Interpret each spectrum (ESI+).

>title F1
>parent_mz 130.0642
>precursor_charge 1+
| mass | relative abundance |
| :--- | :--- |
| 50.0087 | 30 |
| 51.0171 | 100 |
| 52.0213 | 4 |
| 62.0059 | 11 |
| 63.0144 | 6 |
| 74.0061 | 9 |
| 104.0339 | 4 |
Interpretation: Tentative composition C9H8N+. Some main peaks are unassigned, so the spectrum may be mixed. Retention 1.4 min.

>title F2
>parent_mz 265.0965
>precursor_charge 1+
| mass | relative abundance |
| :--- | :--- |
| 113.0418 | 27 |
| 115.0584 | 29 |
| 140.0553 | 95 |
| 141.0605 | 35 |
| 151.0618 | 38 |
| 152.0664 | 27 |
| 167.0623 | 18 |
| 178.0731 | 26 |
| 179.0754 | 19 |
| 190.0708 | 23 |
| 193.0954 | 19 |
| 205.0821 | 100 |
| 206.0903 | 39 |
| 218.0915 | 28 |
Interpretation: Composition C16H13N2O2+; not identified further. A better scan would help confirm this. Some main peaks are unassigned, so the spectrum may be mixed. Retention 1.3 min.

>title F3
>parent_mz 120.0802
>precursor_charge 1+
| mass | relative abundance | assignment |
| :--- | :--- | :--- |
| 50.0022 | 23 | C3N+ (C5H10 lost) |
| 51.0088 | 100 |  |
| 51.9276 | 7 |  |
| 52.0154 | 14 |  |
| 61.9986 | 7 |  |
| 63.0039 | 18 |  |
| 64.0017 | 5 |  |
| 65.0192 | 17 |  |
| 74.9972 | 4 |  |
| 92.8743 | 9 |  |
Interpretation: Tentative composition C8H10N+. A better scan would help confirm this. Estimated probability 0.75. Retention 1.3 min.

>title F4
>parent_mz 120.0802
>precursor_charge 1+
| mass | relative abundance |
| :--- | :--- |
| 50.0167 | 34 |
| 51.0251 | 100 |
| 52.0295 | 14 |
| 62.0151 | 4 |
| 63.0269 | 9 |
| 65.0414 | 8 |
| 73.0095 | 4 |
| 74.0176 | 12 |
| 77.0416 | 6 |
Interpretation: Composition C8H10N+; not identified further. A better scan would help confirm this. Some main peaks are unassigned, so the spectrum may be mixed. Retention 1.3 min.

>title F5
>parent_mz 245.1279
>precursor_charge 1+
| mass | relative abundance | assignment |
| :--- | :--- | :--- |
| 51.0205 | 7 |  |
| 53.0375 | 10 | C4H5+ |
| 55.0529 | 5 | C4H7+ |
| 56.0499 | 4 | C3H6N+ |
| 64.9655 | 5 |  |
| 70.0643 | 100 | C4H8N+ |
| 71.0700 | 7 |  |
| 77.0383 | 34 | C6H5+ |
| 78.0386 | 12 |  |
| 93.0586 | 6 |  |
| 103.0543 | 20 | C8H7+ |
| 105.0460 | 4 | C6H5N2+ |
| 120.0792 | 8 | C8H10N+ |
| 127.0465 | 5 |  |
Interpretation: Tentatively cyclo(L-Phe-D-Pro), O=C1NC(Cc2ccccc2)C(=O)N2CCCC12 or a related isomer (C14H16N2O2, [M+H]+). Estimated probability 0.69. Retention 1.4 min.
Structure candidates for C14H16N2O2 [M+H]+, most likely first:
  cyclo(L-Phe-D-Pro), O=C1NC(Cc2ccccc2)C(=O)N2CCCC12 (0.69)
  none of these (0.31)

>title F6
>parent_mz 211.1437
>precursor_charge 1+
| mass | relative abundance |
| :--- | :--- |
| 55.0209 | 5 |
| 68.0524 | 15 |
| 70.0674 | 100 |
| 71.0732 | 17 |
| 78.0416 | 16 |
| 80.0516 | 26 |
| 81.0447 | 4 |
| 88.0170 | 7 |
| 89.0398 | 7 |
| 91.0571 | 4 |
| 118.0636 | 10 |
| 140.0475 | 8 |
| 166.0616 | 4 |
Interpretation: Tentative composition C11H19N2O2+. Some main peaks are unassigned, so the spectrum may be mixed. Retention 1.3 min.

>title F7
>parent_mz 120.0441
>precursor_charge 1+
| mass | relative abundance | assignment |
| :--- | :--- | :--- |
| 50.0176 | 85 |  |
| 51.0241 | 100 | C4H3+ (C3H3NO lost) |
| 52.0276 | 9 |  |
| 61.0096 | 5 |  |
| 62.0168 | 18 |  |
| 63.0238 | 19 | C5H3+ (C2H3NO lost) |
| 64.0238 | 7 |  |
| 65.0449 | 10 |  |
| 74.0174 | 11 |  |
| 75.0110 | 4 |  |
| 77.0390 | 11 | C6H5+ (HNCO lost) |
| 91.0551 | 9 |  |
Interpretation: Composition C7H6NO+; not identified further. A better scan would help confirm this. Estimated probability 0.97. Retention 1.3 min.

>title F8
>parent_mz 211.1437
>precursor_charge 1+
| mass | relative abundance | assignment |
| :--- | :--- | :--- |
| 53.0433 | 4 |  |
| 66.9848 | 10 |  |
| 67.0543 | 7 | C5H7+ |
| 68.0525 | 12 |  |
| 70.0656 | 100 | C4H8N+ |
| 71.0694 | 14 |  |
| 84.0340 | 19 |  |
| 91.0582 | 6 |  |
| 97.0397 | 8 | C4H5N2O+ |
| 103.0603 | 7 |  |
| 107.9040 | 6 |  |
| 108.0839 | 5 |  |
| 114.0300 | 6 |  |
| 164.0699 | 11 |  |
Interpretation: Likely formula C11H18N2O2 ([M+H]+, ion C11H19N2O2+). Estimated probability 0.88. Retention 1.3 min.
Structure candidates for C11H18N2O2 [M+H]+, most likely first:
  Cyclo(proline-leucine), CC(C)CC1NC(=O)C2CCCN2C1=O (0.26)
  none of these (0.74)

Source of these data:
Species: Antarctic bacteria
MS platform: Agilent QTOF
Study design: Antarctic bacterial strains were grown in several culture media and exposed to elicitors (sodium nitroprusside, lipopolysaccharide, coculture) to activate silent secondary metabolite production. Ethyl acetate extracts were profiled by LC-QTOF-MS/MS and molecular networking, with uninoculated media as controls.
Medium: IMA
Project: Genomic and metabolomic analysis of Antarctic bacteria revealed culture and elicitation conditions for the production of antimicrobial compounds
Keywords: Metabolome, Antarctic, Bacteria
